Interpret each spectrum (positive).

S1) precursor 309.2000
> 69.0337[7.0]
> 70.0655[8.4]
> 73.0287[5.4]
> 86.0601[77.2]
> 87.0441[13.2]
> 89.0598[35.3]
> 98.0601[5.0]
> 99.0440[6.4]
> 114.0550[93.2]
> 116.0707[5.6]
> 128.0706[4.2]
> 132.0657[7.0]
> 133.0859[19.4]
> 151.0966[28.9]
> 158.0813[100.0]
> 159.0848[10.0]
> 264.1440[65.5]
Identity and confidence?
Best ion formula, uncertain: C13H29N2O6+. Eluted at 75 s.
Fragment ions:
264.1440: C11H22NO6+ (C2H7N lost)
158.0813: C7H12NO3+
151.0966: C6H15O4+
132.0657: C5H10NO3+
128.0706: C6H10NO2+
116.0707: C5H10NO2+
114.0550: C5H8NO2+
99.0440: C5H7O2+
98.0601: C5H8NO+
89.0598: C4H9O2+
87.0441: C4H7O2+
86.0601: C4H8NO+
73.0287: C3H5O2+
70.0655: C4H8N+
69.0337: C4H5O+

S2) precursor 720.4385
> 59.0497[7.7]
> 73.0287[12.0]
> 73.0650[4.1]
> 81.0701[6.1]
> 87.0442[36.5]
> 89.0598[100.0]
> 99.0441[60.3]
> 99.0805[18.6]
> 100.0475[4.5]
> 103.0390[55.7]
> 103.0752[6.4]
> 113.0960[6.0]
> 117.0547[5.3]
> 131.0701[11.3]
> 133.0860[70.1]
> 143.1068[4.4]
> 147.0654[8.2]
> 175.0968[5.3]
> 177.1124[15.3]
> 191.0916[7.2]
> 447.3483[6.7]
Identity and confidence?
Formula candidates: C32H66NO16+ 0.46. Low-mass fragments fit 131.0701 C6H11O3+, 117.0547 C5H9O3+, 113.0960 C7H13O+, 103.0752 C5H11O2+, 103.0390 C4H7O3+, 99.0805 C6H11O+, 99.0441 C5H7O2+, 89.0598 C4H9O2+, 87.0442 C4H7O2+, 81.0701 C6H9+, 73.0287 C3H5O2+, 59.0497 C3H7O+. Possible markers: 89.0598 (polyethylene glycol unit). Eluted at 175 s.

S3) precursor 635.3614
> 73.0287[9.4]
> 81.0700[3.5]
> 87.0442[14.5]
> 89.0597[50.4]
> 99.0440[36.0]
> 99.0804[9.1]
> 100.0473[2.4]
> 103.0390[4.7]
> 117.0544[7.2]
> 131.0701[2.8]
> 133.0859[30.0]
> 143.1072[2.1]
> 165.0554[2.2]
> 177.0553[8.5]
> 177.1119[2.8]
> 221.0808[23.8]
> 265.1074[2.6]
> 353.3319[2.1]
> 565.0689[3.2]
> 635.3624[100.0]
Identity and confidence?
Formula candidates: C31H55O13+ 0.22; C35H55O8S+ 0.13. Low-mass fragments fit 131.0701 C6H11O3+, 117.0544 C5H9O3+, 103.0390 C4H7O3+, 99.0804 C6H11O+, 99.0440 C5H7O2+, 89.0597 C4H9O2+, 87.0442 C4H7O2+, 81.0700 C6H9+, 73.0287 C3H5O2+. Possible markers: 89.0597 (polyethylene glycol unit). Eluted at 185 s.

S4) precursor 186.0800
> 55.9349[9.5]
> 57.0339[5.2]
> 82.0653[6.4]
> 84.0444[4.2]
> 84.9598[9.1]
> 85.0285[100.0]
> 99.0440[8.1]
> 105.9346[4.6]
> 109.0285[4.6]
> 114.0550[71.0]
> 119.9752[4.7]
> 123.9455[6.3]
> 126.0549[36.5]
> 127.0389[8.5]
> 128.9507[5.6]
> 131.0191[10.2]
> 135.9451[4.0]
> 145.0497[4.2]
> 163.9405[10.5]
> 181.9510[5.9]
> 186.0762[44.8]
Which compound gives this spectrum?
Low-mass fragments fit 82.0653 C5H8N+. Eluted at 65 s.

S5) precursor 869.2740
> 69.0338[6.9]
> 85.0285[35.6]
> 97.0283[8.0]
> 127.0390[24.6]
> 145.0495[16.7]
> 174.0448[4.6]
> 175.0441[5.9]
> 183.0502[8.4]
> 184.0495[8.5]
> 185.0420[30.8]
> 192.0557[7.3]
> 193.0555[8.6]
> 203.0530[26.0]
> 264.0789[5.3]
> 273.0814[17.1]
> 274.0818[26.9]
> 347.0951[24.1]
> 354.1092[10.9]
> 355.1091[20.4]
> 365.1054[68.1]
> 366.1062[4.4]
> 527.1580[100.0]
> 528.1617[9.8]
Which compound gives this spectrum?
Low-mass fragments fit 127.0390 C6H7O3+, 97.0283 C5H5O2+, 85.0285 C4H5O2+, 69.0338 C4H5O+. Eluted at 20 s.

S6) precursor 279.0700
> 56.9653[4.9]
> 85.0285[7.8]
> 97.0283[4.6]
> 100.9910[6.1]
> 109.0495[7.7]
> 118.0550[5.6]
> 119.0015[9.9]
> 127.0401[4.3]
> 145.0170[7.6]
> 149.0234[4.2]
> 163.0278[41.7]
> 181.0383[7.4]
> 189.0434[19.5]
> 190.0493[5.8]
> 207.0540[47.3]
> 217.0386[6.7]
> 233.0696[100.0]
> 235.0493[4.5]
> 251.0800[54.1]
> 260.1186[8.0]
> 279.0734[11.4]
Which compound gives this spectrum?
Low-mass fragments fit 109.0495 C3H9O4+, 85.0285 C4H5O2+. Eluted at 31 s.

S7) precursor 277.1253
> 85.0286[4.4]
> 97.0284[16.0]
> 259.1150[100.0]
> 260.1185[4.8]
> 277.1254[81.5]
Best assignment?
C10H22NaO7+; most likely C10H22O7 as [M+Na]+. No structure assigned. Eluted at 33 s.
Fragment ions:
277.1254: precursor
259.1150: C10H20NaO6+ (H2O lost)
97.0284: C5H5O2+
85.0286: C4H5O2+

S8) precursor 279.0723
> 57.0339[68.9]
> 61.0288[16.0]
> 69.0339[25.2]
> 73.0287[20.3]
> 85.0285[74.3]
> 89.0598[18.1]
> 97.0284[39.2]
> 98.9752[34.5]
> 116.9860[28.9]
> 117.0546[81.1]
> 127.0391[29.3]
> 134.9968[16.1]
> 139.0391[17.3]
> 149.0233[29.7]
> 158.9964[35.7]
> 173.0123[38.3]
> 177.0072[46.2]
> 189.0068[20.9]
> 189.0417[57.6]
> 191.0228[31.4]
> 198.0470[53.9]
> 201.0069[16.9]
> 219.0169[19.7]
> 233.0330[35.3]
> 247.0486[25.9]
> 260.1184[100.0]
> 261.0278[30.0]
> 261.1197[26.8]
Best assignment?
Low-mass fragments fit 139.0391 C7H7O3+, 127.0391 C6H7O3+, 117.0546 C5H9O3+, 97.0284 C5H5O2+, 89.0598 C4H9O2+, 85.0285 C4H5O2+, 73.0287 C3H5O2+, 69.0339 C4H5O+, 61.0288 C2H5O2+, 57.0339 C3H5O+. Possible markers: 89.0598 (polyethylene glycol unit). Eluted at 59 s.

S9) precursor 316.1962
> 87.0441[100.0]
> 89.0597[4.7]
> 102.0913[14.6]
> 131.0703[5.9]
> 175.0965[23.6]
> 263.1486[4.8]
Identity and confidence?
Best ion formula, uncertain: C12H30NO8+. Another ion of the same compound would help confirm this. Eluted at 95 s.
Fragment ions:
263.1486: C12H23O6+ (2 H2O + NH3 lost)
131.0703: C6H11O3+
102.0913: C5H12NO+
89.0597: C4H9O2+
87.0441: C4H7O2+

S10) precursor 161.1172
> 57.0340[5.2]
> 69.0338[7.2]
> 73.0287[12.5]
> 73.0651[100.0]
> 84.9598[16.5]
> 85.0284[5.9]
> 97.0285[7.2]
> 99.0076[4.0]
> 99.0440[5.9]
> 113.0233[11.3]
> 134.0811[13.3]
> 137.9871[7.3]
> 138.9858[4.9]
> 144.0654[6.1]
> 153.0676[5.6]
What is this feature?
C8H17O3+; most likely C8H16O3 as [M+H]+. No structure assigned. Eluted at 106 s.
Fragment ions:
99.0440: C5H7O2+ (C3H10O lost)
85.0284: C4H5O2+ (C4H12O lost)
73.0651: C4H9O+ (C4H8O2 lost)
73.0287: C3H5O2+ (C5H12O lost)
69.0338: C4H5O+ (C4H12O2 lost)
57.0340: C3H5O+

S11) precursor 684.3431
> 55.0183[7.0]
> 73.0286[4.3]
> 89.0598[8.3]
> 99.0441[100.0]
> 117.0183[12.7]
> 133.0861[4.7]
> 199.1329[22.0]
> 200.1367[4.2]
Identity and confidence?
Formula candidates: C30H54NO16+ 0.74. Under C30H54NO16+: assigned ions: 199.1329 C11H19O3+, 117.0183 C4H5O4+, 99.0441 C5H7O2+, 89.0598 C4H9O2+, 73.0286 C3H5O2+, 55.0183 C3H3O+. Eluted at 186 s.

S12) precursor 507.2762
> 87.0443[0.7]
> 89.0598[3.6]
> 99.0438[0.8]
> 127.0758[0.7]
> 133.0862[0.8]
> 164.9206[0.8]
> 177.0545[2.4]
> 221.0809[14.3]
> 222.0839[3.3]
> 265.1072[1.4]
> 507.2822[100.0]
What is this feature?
Low-mass fragments fit 89.0598 C4H9O2+, 87.0443 C4H7O2+. Possible markers: 89.0598 (polyethylene glycol unit). Eluted at 146 s.

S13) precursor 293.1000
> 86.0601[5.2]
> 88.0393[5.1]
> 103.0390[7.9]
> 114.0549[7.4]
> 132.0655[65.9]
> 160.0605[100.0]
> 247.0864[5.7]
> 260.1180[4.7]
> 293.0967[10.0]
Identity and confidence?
Low-mass fragments fit 132.0655 C5H10NO3+, 114.0549 C5H8NO2+, 103.0390 C4H7O3+, 88.0393 C3H6NO2+, 86.0601 C4H8NO+. Eluted at 81 s.

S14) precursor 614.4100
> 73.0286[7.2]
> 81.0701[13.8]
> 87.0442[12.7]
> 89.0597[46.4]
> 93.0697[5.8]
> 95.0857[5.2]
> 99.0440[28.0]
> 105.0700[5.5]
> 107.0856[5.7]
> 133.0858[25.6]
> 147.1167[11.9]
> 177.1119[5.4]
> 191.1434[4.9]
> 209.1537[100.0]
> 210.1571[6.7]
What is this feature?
Formula candidates: C29H60NO12+ 0.29. Low-mass fragments fit 147.1167 C11H15+, 107.0856 C8H11+, 105.0700 C8H9+, 99.0440 C5H7O2+, 95.0857 C7H11+, 93.0697 C7H9+, 89.0597 C4H9O2+, 87.0442 C4H7O2+, 81.0701 C6H9+, 73.0286 C3H5O2+. Possible markers: 89.0597 (polyethylene glycol unit). Eluted at 190 s.

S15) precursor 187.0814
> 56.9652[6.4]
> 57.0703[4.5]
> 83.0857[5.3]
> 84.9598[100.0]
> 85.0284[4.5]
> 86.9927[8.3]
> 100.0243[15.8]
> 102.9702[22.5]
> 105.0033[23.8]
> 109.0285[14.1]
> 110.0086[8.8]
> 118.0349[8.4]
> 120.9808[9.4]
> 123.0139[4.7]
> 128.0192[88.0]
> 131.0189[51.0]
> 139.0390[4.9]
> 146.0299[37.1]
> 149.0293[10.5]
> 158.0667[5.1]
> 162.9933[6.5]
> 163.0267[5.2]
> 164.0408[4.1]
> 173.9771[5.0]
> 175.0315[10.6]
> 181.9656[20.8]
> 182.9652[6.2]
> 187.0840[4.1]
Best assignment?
Precursor loses C4H8 to 131.0189. Eluted at 14 s.

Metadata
Source given for the study: environmental samples
Acquired on: Q Exactive
Preparation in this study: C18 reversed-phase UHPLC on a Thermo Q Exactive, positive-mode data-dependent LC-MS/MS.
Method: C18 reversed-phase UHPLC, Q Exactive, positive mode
Data set: EMP 500 Metabolomics
